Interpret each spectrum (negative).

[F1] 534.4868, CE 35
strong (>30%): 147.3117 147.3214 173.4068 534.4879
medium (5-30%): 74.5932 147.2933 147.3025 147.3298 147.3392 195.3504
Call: Best ion formula, uncertain: C34H64NO3-. A better scan would help confirm this. Some main peaks are unassigned, so the spectrum may be mixed. The spectrum may be mixed. RT = 3.8 min

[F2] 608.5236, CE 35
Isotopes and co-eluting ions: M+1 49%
strong (>30%): 326.2687 [C19H36NO3-] 608.5234 [C37H70NO5- precursor]
medium (5-30%): 76.9181 210.9186 493.3931
Call: Best ion formula, uncertain: C37H70NO5-. RT = 3.6 min

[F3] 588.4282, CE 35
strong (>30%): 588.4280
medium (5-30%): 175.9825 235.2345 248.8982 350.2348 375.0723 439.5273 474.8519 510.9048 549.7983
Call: Composition C32H62NO6S-; not identified further. A better scan would help confirm this. The spectrum may be mixed. RT = 3.3 min

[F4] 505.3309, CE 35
strong (>30%): 459.3255 [C32H43O2- (CH2O2 lost)]
medium (5-30%): 77.0990 81.8767 174.9549 339.8723
Call: Best ion formula, uncertain: C33H45O4-. A better scan would help confirm this. RT = 3.8 min

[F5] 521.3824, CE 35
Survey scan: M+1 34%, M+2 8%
strong (>30%): 163.1120 [C11H15O-] 477.3924 [C30H53O4- (CO2 lost)]
medium (5-30%): 106.0418 112.9851 248.8988 248.9589 267.2679 [C18H35O-] 460.2964 521.3813 [C31H53O6- precursor]
weak (<5%): 475.3200
Call: Best ion formula, uncertain: C31H53O6-. RT = 3.3 min

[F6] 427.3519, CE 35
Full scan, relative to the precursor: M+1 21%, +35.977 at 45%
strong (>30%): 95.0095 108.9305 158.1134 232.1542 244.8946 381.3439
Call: Best ion formula, uncertain: C24H47N2O4-. A better scan would help confirm this. Some main peaks are unassigned, so the spectrum may be mixed. RT = 3.5 min

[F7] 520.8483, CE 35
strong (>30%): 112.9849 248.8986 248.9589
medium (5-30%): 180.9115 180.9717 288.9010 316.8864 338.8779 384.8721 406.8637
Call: Reads as inorganic or metal-containing ion. The spectrum may be mixed. RT = 3.7 min

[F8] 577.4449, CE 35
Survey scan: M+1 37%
strong (>30%): 219.1743 [C15H23O-] 533.4554 [C34H61O4- (CO2 lost)] 577.4429 [C35H61O6- precursor]
medium (5-30%): 162.1043 174.9551 281.2471 [C18H33O2-] 295.2267 [C18H31O3-] 304.9133 387.3052 478.9313
Call: Best ion formula, uncertain: C35H61O6-. RT = 3.8 min

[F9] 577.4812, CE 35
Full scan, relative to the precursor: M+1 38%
strong (>30%): 295.2264 [C18H31O3-] 577.4818 [C36H65O5- precursor]
medium (5-30%): 277.2159 [C18H29O2-] 281.2473 [C18H33O2-] 299.2575 [C18H35O3-]
weak (<5%): 174.9553 183.1378 [C11H19O2-] 533.0347 565.5212 573.6652
Call: Best ion formula, uncertain: C36H65O5-. RT = 3.6 min

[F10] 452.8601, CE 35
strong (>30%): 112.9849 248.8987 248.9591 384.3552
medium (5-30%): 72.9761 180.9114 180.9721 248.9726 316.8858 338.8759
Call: Reads as inorganic or metal-containing ion. The spectrum may be mixed. RT = 3.9 min

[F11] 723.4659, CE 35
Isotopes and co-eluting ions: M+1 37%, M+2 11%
strong (>30%): 723.4716 [C40H67O11- precursor]
weak (<5%): 87.0451 [C4H7O2-] 101.0609 [C5H9O2-] 107.1395 191.1444 [C13H19O-] 439.2697 [C24H39O7-]
Call: [M-H]- of C40H68O11; best candidate, uncertain: Nigericin, COC1CC(CC2CCC(C)C(C(C)C(=O)O)O2)OC2(OC(C)(C3CCC(C)(C4OC(C5OC(O)(CO)C(C)CC5C)CC4C)O3)CC2C)C1C. RT = 3.4 min.
Structure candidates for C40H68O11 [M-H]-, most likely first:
Nigericin, COC1CC(CC2CCC(C)C(C(C)C(=O)O)O2)OC2(OC(C)(C3CCC(C)(C4OC(C5OC(O)(CO)C(C)CC5C)CC4C)O3)CC2C)C1C, p=54%
CC1CC(C)C(O)(CO)OC1C1CC(C)C(C2(C)CCC(C3(C)CC(C)C4(OC(CC5CCC(C)C(C(C)C(=O)O)O5)CC(CO)C4C)O3)O2)O1, p=12%
Abierixin, COC1CC(CC(O)CCC(C)C=C(C)C(=O)O)OC2(OC(C)(C3CCC(C)(C4OC(C5OC(O)(CO)C(C)CC5C)CC4C)O3)CC2C)C1C, p=7%
not listed, p=27%

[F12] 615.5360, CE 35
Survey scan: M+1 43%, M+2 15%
strong (>30%): 283.2628 [C18H35O2-]
Call: Best ion formula, uncertain: C40H71O4-. RT = 3.4 min

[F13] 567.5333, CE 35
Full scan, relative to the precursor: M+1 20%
strong (>30%): 283.2628 [C18H35O2-]
Call: Best ion formula, uncertain: C36H71O4-. RT = 3.4 min

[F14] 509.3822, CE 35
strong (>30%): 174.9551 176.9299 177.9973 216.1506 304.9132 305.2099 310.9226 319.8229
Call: Composition C30H53O6-; not identified further. A better scan would help confirm this. Some main peaks are unassigned, so the spectrum may be mixed. RT = 3.5 min

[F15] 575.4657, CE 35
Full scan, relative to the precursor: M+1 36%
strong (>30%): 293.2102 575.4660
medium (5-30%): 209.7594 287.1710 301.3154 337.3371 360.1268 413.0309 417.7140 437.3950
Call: Composition C36H63O5-; not identified further. A better scan would help confirm this. Some main peaks are unassigned, so the spectrum may be mixed. RT = 3.6 min

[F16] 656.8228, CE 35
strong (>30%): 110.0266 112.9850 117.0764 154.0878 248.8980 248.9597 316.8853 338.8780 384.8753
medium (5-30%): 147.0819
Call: Reads as inorganic or metal-containing ion. The spectrum may be mixed. RT = 3.5 min

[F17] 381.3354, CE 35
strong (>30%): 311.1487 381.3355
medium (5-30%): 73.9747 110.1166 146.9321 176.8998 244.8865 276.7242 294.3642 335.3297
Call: Composition C24H45O3-; not identified further. Another ion of the same compound would help confirm this. The spectrum may be mixed. RT = 3.6 min

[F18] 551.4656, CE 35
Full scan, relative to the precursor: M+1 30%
strong (>30%): 269.2109 [C16H29O3-] 551.4659 [C34H63O5- precursor]
medium (5-30%): 251.2000 [C16H27O2-] 266.9643 281.2476 [C18H33O2-] 297.2417 [C18H33O3-] 299.2564 [C18H35O3-] 337.6886 409.7071
weak (<5%): 377.0264
Call: Best ion formula, uncertain: C34H63O5-. A better scan would help confirm this. RT = 3.4 min

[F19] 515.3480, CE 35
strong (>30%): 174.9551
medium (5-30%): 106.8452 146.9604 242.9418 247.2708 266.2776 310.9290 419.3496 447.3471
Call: Best ion formula, uncertain: C29H52ClO5-. Another ion of the same compound would help confirm this. Some main peaks are unassigned, so the spectrum may be mixed. The spectrum may be mixed. RT = 3.4 min

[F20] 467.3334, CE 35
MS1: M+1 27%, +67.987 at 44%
strong (>30%): 399.3463 [C24H47O4- (CHNaO2 lost)]
medium (5-30%): 467.3332 [C25H48NaO6- precursor]
weak (<5%): 75.0082 [C2H3O3-] 120.1282 155.1069 323.3813 362.2049
Call: Tentatively 2,3-dihydroxytetracosanoic acid, CCCCCCCCCCCCCCCCCCCCCC(O)C(O)C(=O)O or a related isomer (C24H48O4, [M-H+HCOONa]-). Another ion of the same compound would help confirm this. RT = 3.4 min

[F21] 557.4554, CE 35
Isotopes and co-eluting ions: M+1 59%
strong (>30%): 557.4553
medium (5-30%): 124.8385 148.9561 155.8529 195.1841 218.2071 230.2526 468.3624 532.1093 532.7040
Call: Best ion formula, uncertain: C36H61O4-. A better scan would help confirm this. RT = 3.3 min

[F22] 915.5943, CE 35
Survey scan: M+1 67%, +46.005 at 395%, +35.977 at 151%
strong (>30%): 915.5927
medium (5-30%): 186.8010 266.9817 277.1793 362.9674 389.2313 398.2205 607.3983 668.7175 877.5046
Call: Best ion formula, uncertain: C56H83O10-. Another ion of the same compound would help confirm this. RT = 3.7 min

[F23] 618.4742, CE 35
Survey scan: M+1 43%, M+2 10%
strong (>30%): 618.4745 [C34H68NO6S- precursor]
medium (5-30%): 350.2353 [C17H36NO4S-] 392.2458 [C19H38NO5S-]
weak (<5%): 86.8640 139.0967 367.9389 455.7083 482.2953 538.6469 572.3487
Call: Best ion formula, uncertain: C34H68NO6S-. A better scan would help confirm this. RT = 3.9 min

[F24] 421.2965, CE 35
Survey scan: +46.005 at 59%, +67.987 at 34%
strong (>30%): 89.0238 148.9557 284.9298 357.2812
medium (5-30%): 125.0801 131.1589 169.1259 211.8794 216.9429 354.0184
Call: Neutral losses: CH2O2 + H2O to 357.2812. RT = 3.8 min

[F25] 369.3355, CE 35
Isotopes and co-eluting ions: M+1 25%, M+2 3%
strong (>30%): 323.3301 [C22H43O- (CH2O2 lost)] 369.3354 [C23H45O3- precursor]
medium (5-30%): 325.0954
weak (<5%): 84.0410 87.1120 164.9261 186.9385 195.9189 297.0998 321.3148 [C22H41O- (CH4O2 lost)]
Call: Best ion formula, uncertain: C23H45O3-. A better scan would help confirm this. RT = 3.5 min

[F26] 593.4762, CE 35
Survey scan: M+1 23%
strong (>30%): 121.9816 204.9555 260.9691 293.2111 [C18H29O3-] 311.2217 [C18H31O4-] 506.9146 575.4670 [C36H63O5- (H2O lost)] 593.4760 [C36H65O6- precursor]
Call: Likely formula C36H66O6 ([M-H]-, ion C36H65O6-). A better scan would help confirm this. RT = 3.5 min

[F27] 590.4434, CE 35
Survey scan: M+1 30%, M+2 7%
strong (>30%): 590.4435 [C32H64NO6S- precursor]
weak (<5%): 108.0974 333.2087 [C17H33O4S-] 350.2352 [C17H36NO4S-] 385.3377 415.7343 435.9735 450.7721 521.0707
Call: Tentatively CC(C)CCCCCCCCCCCC(O)C(CS(=O)(=O)O)NC(=O)C(O)CCCCCCCCCCC(C)C or a related isomer (C32H65NO6S, [M-H]-). Class: Fatty Acyls. A better scan would help confirm this. RT = 3.5 min.
Structure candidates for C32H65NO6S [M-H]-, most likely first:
CC(C)CCCCCCCCCCCC(O)C(CS(=O)(=O)O)NC(=O)C(O)CCCCCCCCCCC(C)C, p=40%
CCCCCCCCCCCCCCC(O)C(CS(=O)(=O)O)NC(=O)C(O)CCCCCCCCCCCCC, p=21%
not listed, p=39%

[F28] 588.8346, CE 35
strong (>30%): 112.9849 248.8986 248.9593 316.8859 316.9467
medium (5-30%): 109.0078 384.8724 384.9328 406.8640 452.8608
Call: Reads as inorganic or metal-containing ion. The spectrum may be mixed. RT = 3.5 min

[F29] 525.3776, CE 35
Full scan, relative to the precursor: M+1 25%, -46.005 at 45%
strong (>30%): 151.0758 [C9H11O2-] 419.3513 [C27H47O3-]
medium (5-30%): 88.9977 141.1028 266.1106 329.4057 391.9226
Call: Composition C30H53O7-; not identified further. A better scan would help confirm this. RT = 3.3 min

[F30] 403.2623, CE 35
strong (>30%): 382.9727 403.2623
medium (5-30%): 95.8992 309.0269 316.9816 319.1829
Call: Composition C28H35O2-; not identified further. A better scan would help confirm this. The spectrum may be mixed. RT = 3.5 min

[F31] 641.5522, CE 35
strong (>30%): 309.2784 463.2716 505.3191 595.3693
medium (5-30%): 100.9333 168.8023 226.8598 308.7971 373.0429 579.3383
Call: Likely formula C42H74O4 ([M-H]-, ion C42H73O4-). Some main peaks are unassigned, so the spectrum may be mixed. The spectrum may be mixed. RT = 3.4 min

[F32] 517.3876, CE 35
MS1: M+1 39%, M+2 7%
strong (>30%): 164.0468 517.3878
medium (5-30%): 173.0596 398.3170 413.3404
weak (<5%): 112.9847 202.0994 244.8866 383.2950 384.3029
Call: Tentative formulas, best first: C32H53O5- (70% of fragment height). If right, neutral C32H54O5, [M-H]-. If C32H53O5-: fragment formulas: 413.3404 C28H45O2-, 383.2950 C26H39O2-, 173.0596 C11H9O2-. RT = 3.4 min

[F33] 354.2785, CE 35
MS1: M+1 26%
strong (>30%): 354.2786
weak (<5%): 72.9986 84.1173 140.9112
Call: Composition C24H36NO-; not identified further. A better scan would help confirm this. RT = 3.8 min

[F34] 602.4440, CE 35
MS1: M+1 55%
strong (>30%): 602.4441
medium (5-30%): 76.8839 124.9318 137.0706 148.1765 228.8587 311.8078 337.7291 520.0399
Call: Best ion formula, uncertain: C33H64NO6S-. A better scan would help confirm this. RT = 3.8 min

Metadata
Sample origin: Homo sapiens
Instrument: Obitrap ID-X Tribrid
Study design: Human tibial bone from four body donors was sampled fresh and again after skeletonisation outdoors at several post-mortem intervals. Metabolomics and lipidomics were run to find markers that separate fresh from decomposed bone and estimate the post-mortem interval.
Decomposition stage: Skeletonised
Clinical group: deceased body donor
Time: 790 days post-mortem
Method: HILIC, negative ESI, metabolomics
Material: tibial bone
Data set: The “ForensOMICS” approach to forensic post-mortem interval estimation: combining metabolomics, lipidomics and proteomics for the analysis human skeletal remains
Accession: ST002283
